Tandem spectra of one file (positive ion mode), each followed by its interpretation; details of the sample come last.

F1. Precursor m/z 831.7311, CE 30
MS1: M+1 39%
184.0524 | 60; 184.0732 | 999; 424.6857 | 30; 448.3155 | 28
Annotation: Likely the lipid SM 43:0;O2 (C48H99N2O6P, [M+H]+). Retention 18.8 min.

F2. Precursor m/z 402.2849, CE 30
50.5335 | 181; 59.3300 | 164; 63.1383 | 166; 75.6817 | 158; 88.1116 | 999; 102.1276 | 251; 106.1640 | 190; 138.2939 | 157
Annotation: Ion formula probably C21H40NO6+. The spectrum may be mixed. Retention 18.9 min.

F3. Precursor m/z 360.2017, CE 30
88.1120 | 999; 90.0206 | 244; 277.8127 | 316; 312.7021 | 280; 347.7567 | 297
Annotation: Composition C17H30NO7+; not identified further. Another ion of the same compound would help confirm this. Some main peaks are unassigned, so the spectrum may be mixed. The spectrum may be mixed. Retention 18.8 min.

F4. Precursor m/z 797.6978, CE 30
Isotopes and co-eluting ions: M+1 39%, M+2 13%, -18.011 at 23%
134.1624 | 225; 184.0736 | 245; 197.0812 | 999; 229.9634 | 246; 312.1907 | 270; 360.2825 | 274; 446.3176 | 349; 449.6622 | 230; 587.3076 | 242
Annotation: Ion formula probably C47H93N2O7+. Another ion of the same compound would help confirm this. Retention 18.6 min.

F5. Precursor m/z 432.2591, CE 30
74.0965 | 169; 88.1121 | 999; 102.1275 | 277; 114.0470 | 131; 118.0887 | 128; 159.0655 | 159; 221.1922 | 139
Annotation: Small ions: 102.1275 C6H16N+, 88.1121 C5H14N+, 74.0965 C4H12N+. The spectrum may be mixed. Retention 19.0 min.

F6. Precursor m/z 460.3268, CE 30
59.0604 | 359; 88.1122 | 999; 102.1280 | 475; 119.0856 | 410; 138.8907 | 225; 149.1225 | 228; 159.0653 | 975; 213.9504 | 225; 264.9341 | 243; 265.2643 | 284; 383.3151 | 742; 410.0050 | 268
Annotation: Candidate ion formulas, none certain: C24H46NO7+ (score 0.64, explains 45%). Small ions: 159.0653 C7H11O4+, 119.0856 C9H11+, 88.1122 C5H14N+. The spectrum may be mixed. Retention 18.5 min.

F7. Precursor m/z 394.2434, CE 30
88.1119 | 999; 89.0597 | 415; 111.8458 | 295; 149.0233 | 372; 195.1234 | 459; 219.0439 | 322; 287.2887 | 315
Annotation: Ion formula probably C18H36NO8+. This scan alone may not settle the call. The spectrum may be mixed. Retention 19.0 min.

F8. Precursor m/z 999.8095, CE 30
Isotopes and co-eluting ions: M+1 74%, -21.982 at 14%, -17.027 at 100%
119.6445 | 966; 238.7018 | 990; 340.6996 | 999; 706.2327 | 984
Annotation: Ion formula probably C57H112N2O9P+. Another ion of the same compound would help confirm this. Some main peaks are unassigned, so the spectrum may be mixed. Retention 18.7 min.

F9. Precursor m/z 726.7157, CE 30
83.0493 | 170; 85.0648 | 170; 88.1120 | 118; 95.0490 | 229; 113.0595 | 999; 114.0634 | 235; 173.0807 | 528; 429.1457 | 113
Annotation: Small ions: 173.0807 C8H13O4+, 113.0595 C6H9O2+, 95.0490 C6H7O+. The spectrum may be mixed. Retention 18.3 min.

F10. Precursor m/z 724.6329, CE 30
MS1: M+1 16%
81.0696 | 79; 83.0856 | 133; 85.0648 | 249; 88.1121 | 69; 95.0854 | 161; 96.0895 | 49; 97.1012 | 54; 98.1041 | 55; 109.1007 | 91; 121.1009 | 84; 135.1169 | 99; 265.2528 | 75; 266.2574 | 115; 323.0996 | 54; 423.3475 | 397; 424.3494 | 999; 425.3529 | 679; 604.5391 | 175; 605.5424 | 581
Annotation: Ion formula probably C44H84NO6+. The selected precursor is its M+2 isotope peak. Retention 19.1 min.

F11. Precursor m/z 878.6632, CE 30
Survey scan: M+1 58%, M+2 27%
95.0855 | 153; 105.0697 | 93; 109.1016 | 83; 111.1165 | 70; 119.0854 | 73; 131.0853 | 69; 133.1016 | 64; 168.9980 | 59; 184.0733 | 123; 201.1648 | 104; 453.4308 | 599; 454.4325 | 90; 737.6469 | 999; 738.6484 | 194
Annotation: Composition C51H93NO8P+; not identified further. Retention 18.6 min.

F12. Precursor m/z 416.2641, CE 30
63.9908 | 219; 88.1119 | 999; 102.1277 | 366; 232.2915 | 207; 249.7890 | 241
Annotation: Small ions: 102.1277 C6H16N+, 88.1119 C5H14N+. The spectrum may be mixed. Retention 18.8 min.

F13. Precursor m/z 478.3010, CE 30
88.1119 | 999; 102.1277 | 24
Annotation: Candidate ion formulas, none certain: C23H44NO9+ (score 0.77, explains 79%). Small ions: 88.1119 C5H14N+. The spectrum may be mixed. Retention 19.1 min.

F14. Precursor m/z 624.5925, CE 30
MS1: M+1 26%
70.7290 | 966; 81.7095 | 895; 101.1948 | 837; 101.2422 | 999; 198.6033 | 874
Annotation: Composition C39H78NO4+; not identified further. This scan alone may not settle the call. Some main peaks are unassigned, so the spectrum may be mixed. Retention 18.9 min.

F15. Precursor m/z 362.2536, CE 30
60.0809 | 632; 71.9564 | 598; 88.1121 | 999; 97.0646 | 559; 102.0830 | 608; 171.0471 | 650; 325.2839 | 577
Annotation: Ion formula probably C18H36NO6+. Another ion of the same compound would help confirm this. Some main peaks are unassigned, so the spectrum may be mixed. The spectrum may be mixed. Retention 18.9 min.

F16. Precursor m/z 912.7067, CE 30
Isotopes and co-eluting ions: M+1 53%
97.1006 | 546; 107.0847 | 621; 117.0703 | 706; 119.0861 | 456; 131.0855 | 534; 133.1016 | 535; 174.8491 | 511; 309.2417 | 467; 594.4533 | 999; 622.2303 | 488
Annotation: Ion formula probably C59H94NO6+. Retention 19.1 min.

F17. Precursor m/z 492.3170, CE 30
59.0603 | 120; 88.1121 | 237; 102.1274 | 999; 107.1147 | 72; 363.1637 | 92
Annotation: Small ions: 102.1274 C6H16N+, 88.1121 C5H14N+, 59.0603 C2H7N2+. The spectrum may be mixed. Retention 18.6 min.

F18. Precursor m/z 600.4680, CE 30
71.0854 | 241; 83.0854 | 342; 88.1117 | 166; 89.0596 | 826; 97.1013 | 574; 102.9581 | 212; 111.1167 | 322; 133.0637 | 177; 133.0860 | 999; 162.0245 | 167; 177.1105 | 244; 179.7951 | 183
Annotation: Likely Polidocanol, CCCCCCCCCCCCOCCOCCOCCOCCOCCOCCOCCOCCOCCO or a close isomer (C30H62O10, [M+NH4]+). Likely class: Organooxygen compounds. The spectrum may be mixed. Retention 18.9 min.
Structure candidates for C30H62O10 [M+NH4]+, most likely first: Polidocanol, CCCCCCCCCCCCOCCOCCOCCOCCOCCOCCOCCOCCOCCO (0.85) | other (0.15)

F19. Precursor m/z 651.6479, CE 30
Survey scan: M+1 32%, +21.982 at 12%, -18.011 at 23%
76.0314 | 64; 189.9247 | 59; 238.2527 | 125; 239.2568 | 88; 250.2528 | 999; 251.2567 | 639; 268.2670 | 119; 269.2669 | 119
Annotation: Lipid Cer 42:1;O2 (C42H83NO3, [M+H]+); chains and positions are not fixed. The selected precursor is its M+1 isotope peak. Retention 19.0 min.

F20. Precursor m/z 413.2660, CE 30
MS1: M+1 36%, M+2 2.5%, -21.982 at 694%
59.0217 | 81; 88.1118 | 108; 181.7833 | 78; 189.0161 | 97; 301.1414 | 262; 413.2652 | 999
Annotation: [M+Na]+ of C24H38O4; a weak lead is Dioctyl Phthalate, CCCCCCCCOC(=O)c1ccccc1C(=O)OCCCCCCCC or something close to it. This scan alone may not settle the call. Retention 18.4 min.
Structure candidates for C24H38O4 [M+Na]+, most likely first: Dioctyl Phthalate, CCCCCCCCOC(=O)c1ccccc1C(=O)OCCCCCCCC (0.52) | Diisooctyl phthalate, CC(C)CCCCCOC(=O)c1ccccc1C(=O)OCCCCCC(C)C (0.08) | CCCCCCC(C)OC(=O)c1ccccc1C(=O)OC(C)CCCCCC (0.03) | other (0.37)

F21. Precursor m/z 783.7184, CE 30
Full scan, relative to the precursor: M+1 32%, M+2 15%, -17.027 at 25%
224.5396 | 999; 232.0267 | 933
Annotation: Ion formula probably C47H95N2O6+. Another ion of the same compound would help confirm this. Some main peaks are unassigned, so the spectrum may be mixed. Retention 18.3 min.

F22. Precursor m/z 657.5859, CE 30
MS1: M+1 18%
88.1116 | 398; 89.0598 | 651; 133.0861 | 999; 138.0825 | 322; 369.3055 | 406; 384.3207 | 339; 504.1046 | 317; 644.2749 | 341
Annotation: Composition C39H78NO6+; not identified further. The selected precursor is its M+1 isotope peak. Retention 18.5 min.

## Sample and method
MS platform: Thermo Orbitrap ID-X Tribrid
This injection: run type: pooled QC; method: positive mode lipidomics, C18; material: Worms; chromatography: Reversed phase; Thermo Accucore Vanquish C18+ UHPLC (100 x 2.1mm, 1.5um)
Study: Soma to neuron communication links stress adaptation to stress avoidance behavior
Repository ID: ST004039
